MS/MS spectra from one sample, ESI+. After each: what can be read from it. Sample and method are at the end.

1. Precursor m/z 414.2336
- 55.0186 5.0 C3H3O+
- 57.0344 15.6 C3H5O+
- 61.0293 16.8 C2H5O2+
- 69.0343 28.6 C4H5O+
- 71.0135 4.8 C3H3O2+
- 71.0500 2.7
- 73.0292 70.3 C3H5O2+
- 81.0341 5.8 C5H5O+
- 85.0290 100.0 C4H5O2+
- 87.0447 3.5
- 91.0395 5.6 C3H7O3+
- 97.0289 53.3 C5H5O2+
- 99.0445 5.0 C5H7O2+
- 103.0394 3.5
- 105.0189 3.7
- 109.0287 9.0 C6H5O2+
- 115.0393 27.4 C5H7O3+
- 121.0649 2.4
- 127.0392 34.4 C6H7O3+
- 133.0497 32.2 C5H9O4+
- 135.0442 2.7
- 145.0495 58.9 C6H9O4+
- 163.0601 26.2 C6H11O5+
- 223.0607 4.6 C11H11O5+
- 241.0704 4.6
- 259.0816 10.2
- 265.1643 5.0 C12H25O6+
- 295.1013 3.7
[M+NH4]+ of C17H32O10; a weak lead is hexyl 6-O-pentopyranosylhexopyranoside, CCCCCCOC1OC(COC2OCC(O)C(O)C2O)C(O)C(O)C1O or something close to it. Likely class: Fatty Acyls. Estimated probability 0.61. CE 27.5.
Structure candidates for C17H32O10 [M+NH4]+, most likely first: hexyl 6-O-pentopyranosylhexopyranoside, CCCCCCOC1OC(COC2OCC(O)C(O)C2O)C(O)C(O)C1O 61%; 1-Hexanol arabinosylglucoside, CCCCCCOC1OC(COC2OC(CO)C(O)C2O)C(O)C(O)C1O 3%; something else 36%

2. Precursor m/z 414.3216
- 67.0550 9.7 C5H7+
- 69.0709 2.7
- 71.0863 9.4 C5H11+
- 79.0551 7.6 C6H7+
- 81.0706 10.5 C6H9+
- 83.0864 3.2
- 91.0548 14.0 C7H7+
- 93.0704 11.5 C7H9+
- 95.0861 8.8 C7H11+
- 99.0811 7.7 C6H11O+
- 105.0704 4.3 C8H9+
- 107.0859 5.1 C8H11+
- 109.1017 2.5
- 113.0213 5.4
- 119.0858 100.0 C9H11+
- 121.1015 6.9 C9H13+
- 133.1019 2.7
- 135.0806 2.6
- 135.1171 7.3 C10H15+
- 149.1322 3.0
- 151.1117 3.2
- 161.1325 3.4
- 171.1166 2.6
- 179.1430 24.4 C12H19O+
- 277.2166 20.9
- 351.2529 76.7 C21H35O4+
- 352.2571 6.0
- 397.1693 7.2
Likely formula C23H40O5 ([M+NH4]+, ion C23H44NO5+). Estimated probability 0.86. CE 27.5.

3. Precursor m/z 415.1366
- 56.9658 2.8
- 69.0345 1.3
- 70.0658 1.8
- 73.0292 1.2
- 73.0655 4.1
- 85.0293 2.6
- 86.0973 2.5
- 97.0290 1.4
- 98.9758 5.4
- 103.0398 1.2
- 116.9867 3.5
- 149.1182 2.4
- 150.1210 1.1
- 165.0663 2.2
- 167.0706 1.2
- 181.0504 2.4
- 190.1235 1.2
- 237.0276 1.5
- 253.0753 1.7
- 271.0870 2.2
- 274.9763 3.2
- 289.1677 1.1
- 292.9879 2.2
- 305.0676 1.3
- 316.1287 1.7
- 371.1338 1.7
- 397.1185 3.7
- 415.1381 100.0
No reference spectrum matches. No confident formula. Low-mass fragments fit 167.0706 C9H11O3+, 97.0290 C5H5O2+. CE 27.5.

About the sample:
Source given for the study: Sagittaria trifolia
MS platform: Q Exactive
Title: Reference metabolome of Sagittaria trifolia, several tissues, redundant spectra removed
